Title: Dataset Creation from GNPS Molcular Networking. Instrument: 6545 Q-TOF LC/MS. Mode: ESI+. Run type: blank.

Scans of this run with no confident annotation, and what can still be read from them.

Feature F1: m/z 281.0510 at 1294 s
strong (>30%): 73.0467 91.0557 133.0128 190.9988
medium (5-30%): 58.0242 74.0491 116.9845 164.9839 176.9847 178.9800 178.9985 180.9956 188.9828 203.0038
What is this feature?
Reads as siloxane background ion. This scan alone may not settle the call.

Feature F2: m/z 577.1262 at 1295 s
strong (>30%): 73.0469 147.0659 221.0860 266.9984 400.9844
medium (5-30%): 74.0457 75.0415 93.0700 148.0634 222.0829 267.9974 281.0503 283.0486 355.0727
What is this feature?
Low-mass fragments fit 93.0700 C7H9+.

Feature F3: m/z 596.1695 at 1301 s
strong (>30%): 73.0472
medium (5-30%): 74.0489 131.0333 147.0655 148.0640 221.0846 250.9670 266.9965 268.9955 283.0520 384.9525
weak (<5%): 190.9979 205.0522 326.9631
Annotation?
Reads as siloxane background ion.

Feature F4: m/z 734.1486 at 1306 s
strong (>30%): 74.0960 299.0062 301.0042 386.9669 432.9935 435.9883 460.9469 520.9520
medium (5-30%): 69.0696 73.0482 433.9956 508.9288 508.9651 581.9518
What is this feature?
Low-mass fragments fit 74.0960 C4H12N+, 69.0696 C5H9+.

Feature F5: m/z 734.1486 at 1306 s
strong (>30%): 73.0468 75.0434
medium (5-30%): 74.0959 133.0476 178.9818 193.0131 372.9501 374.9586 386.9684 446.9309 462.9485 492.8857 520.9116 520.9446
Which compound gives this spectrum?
Low-mass fragments fit 75.0434 C3H7O2+, 74.0959 C4H12N+.

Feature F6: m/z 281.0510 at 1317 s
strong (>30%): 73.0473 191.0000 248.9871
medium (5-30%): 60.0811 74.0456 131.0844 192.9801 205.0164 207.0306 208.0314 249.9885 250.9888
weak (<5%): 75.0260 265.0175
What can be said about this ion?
Reads as siloxane background ion.

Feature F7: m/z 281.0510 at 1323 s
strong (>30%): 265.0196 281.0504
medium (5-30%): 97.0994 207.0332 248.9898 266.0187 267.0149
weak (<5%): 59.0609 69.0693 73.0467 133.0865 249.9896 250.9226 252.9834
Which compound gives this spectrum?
Reads as siloxane background ion. This scan alone may not settle the call.

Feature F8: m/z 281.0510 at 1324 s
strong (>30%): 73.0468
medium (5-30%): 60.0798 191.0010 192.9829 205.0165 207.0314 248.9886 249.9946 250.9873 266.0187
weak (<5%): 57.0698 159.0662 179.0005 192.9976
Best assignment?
Reads as siloxane background ion.

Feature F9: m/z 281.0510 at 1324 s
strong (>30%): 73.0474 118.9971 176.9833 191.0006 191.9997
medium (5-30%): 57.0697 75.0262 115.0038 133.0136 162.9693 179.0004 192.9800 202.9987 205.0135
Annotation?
Reads as siloxane background ion. This scan alone may not settle the call.

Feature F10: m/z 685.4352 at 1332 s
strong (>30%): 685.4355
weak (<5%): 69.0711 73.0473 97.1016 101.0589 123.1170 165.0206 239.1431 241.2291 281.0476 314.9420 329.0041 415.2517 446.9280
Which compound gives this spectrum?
Low-mass fragments fit 123.1170 C9H15+, 97.1016 C7H13+.

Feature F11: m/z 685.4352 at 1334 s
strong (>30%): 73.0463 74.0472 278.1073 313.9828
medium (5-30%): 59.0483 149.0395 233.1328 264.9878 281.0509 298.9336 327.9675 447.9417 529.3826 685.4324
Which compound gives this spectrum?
Composition C42H63NaO4P+; not identified further. Another ion of the same compound would help confirm this. Some main peaks are unassigned, so the spectrum may be mixed.

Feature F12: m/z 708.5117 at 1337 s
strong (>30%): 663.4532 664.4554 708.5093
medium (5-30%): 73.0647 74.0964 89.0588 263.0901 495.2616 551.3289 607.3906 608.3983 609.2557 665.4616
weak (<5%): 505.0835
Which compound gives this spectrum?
Precursor loses C2H7N to 663.4532. Low-mass fragments fit 89.0588 C4H9O2+, 74.0964 C4H12N+.

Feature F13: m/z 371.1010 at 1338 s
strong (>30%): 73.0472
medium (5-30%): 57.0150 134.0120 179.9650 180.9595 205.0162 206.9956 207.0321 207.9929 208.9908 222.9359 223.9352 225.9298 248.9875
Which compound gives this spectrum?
Reads as siloxane background ion.

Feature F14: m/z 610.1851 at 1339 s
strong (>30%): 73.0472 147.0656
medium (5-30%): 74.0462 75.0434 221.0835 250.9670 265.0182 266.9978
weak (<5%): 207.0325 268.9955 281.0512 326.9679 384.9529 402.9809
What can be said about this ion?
Reads as siloxane background ion.

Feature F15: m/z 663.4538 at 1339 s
strong (>30%): 439.2015 [C26H32O4P+] 495.2653 [C30H40O4P+] 496.2671
medium (5-30%): 57.0699 [C4H9+ (*C(C)(C)C)] 233.1880 327.0779 383.1408 [C22H24O4P+] 440.2051 441.2086 497.2735 551.3282 [C34H48O4P+]
weak (<5%): 81.0688 [C6H9+] 91.0536 251.0464
What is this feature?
[M+H]+ of C42H63O4P, probably Tris(2,4-di-tert-butylphenyl)phosphate, CC(C)(C)c1ccc(OP(=O)(Oc2ccc(C(C)(C)C)cc2C(C)(C)C)Oc2ccc(C(C)(C)C)cc2C(C)(C)C)c(C(C)(C)C)c1. Likely class: Organic phosphoric acids and derivatives.
Possible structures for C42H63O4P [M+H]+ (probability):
0.81 Tris(2,4-di-tert-butylphenyl)phosphate, CC(C)(C)c1ccc(OP(=O)(Oc2ccc(C(C)(C)C)cc2C(C)(C)C)Oc2ccc(C(C)(C)C)cc2C(C)(C)C)c(C(C)(C)C)c1
0.19 not listed
